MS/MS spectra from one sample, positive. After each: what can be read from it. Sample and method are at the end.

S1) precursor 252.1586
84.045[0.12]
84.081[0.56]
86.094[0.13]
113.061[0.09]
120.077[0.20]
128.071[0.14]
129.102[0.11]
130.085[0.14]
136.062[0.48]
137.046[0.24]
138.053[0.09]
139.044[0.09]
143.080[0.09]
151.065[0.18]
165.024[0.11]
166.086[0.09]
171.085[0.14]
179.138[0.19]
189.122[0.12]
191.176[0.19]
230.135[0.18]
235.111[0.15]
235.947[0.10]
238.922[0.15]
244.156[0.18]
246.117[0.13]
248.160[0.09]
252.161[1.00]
Low-mass fragments fit 113.061 C6H9O2+, 84.081 C5H10N+, 84.045 C4H6NO+. Possible markers: 84.081 (lysine or pipecolate immonium), 84.045 (glutamate or glutamine fragment). Formula: undetermined. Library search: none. Eluted at 0.8 min.

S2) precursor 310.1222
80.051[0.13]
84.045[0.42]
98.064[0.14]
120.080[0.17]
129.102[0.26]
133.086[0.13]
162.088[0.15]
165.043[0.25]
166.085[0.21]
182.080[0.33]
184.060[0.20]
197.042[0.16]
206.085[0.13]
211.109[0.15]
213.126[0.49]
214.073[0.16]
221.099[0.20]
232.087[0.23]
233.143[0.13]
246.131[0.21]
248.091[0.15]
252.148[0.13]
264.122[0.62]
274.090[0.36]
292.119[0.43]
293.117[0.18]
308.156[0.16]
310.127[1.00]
Low-mass fragments fit 84.045 C4H6NO+, 80.051 C5H6N+. Possible markers: 84.045 (glutamate or glutamine fragment). Formula: undetermined. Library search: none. Eluted at 1.5 min.

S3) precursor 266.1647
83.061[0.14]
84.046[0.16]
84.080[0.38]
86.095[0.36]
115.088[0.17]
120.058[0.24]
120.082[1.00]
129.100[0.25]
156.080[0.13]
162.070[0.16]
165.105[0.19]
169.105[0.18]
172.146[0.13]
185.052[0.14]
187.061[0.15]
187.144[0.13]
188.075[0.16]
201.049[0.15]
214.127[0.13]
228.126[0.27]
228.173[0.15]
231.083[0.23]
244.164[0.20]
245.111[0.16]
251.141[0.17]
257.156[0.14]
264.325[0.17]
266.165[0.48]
Low-mass fragments fit 120.082 C8H10N+, 115.088 C5H11N2O+, 84.080 C5H10N+, 83.061 C4H7N2+. Possible markers: 120.082 (phenylalanine immonium), 84.080 (lysine or pipecolate immonium). Formula: undetermined. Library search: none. Eluted at 1.5 min.

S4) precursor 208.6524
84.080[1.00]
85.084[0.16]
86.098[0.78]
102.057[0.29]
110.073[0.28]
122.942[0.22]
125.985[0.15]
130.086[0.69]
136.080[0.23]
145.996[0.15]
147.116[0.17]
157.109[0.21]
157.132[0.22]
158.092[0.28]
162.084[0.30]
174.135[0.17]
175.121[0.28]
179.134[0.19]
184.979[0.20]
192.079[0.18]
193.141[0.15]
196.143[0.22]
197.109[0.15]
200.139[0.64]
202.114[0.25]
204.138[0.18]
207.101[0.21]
Formula: undetermined. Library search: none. Eluted at 1.5 min.

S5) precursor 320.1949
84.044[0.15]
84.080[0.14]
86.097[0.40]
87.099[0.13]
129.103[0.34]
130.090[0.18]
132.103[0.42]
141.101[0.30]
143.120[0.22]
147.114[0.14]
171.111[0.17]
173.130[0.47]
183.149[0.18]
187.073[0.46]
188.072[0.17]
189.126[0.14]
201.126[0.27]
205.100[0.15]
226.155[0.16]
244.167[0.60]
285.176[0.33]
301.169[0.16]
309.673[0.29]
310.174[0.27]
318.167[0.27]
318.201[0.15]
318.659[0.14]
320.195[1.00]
Low-mass fragments fit 132.103 C6H14NO2+, 86.097 C5H12N+, 84.080 C5H10N+. Possible markers: 86.097 (leucine or isoleucine immonium), 84.080 (lysine or pipecolate immonium). Candidate ion formulas, none certain: C17H26N3O3+ 0.19. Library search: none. Eluted at 1.9 min.

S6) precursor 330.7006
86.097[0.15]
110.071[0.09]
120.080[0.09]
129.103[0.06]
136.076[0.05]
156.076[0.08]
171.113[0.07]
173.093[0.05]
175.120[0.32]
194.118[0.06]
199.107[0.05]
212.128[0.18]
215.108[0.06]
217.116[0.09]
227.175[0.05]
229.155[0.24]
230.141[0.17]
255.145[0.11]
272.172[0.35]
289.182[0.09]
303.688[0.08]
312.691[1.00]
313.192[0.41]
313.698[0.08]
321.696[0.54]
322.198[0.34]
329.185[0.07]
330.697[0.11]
Precursor loses H2O to 312.691. Low-mass fragments fit 129.103 C6H13N2O+, 86.097 C5H12N+. Formula: undetermined. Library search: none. Eluted at 2.0 min.

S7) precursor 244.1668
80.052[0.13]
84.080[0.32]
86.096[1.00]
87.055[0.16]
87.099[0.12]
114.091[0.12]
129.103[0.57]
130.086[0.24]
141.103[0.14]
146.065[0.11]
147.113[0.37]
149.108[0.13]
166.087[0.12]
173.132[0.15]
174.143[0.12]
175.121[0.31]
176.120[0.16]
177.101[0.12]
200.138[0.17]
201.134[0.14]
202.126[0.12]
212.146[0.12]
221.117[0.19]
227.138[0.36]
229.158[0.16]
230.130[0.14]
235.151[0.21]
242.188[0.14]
Tentative composition C11H22N3O3+. Class: Carboxylic acids and derivatives. Eluted at 2.1 min.
Candidates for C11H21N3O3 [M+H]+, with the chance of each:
0.31 prolyllysine, NCCCCC(NC(=O)C1CCCN1)C(=O)O
0.69 other
Peaks:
227.138 C11H19N2O3+
200.138 C9H18N3O2+
177.101 C10H13N2O+
176.120 C10H14N3+
166.087 C9H12NO2+
149.108 C9H13N2+
147.113 C6H15N2O2+
141.103 C7H13N2O+
130.086 C6H12NO2+
129.103 C6H13N2O+
114.091 C6H12NO+
87.055 C3H7N2O+
86.096 C5H12N+
84.080 C5H10N+

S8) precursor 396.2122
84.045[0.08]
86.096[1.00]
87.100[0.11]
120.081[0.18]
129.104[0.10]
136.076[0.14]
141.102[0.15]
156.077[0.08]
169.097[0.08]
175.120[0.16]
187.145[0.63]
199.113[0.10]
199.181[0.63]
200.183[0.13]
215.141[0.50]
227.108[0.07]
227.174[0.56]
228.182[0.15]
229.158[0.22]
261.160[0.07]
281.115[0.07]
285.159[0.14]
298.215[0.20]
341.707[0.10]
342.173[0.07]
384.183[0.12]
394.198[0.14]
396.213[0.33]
Tentative composition C17H31N3NaO6+. Another ion of the same compound would help confirm this. Eluted at 2.3 min.
Peaks:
396.213 C17H31N3NaO6+ (precursor)
298.215 C15H28N3O3+
227.108 C15H15O2+
199.181 C11H23N2O+
199.113 C14H15O+
175.120 C9H16N2Na+
169.097 C8H13N2O2+
141.102 C7H13N2O+
136.076 C8H10NO+
120.081 C8H10N+
86.096 C5H12N+
84.045 C4H6NO+

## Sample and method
Organism or sample type: Mus musculus
Acquired on: maXis
Study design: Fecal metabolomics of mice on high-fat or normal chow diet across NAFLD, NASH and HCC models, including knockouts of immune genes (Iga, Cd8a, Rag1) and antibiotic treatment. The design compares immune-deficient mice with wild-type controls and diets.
This injection: material: feces; extract: ethanol-water (9:1); method: reverse phase C18, ESI positive, maXis Impact HD
Data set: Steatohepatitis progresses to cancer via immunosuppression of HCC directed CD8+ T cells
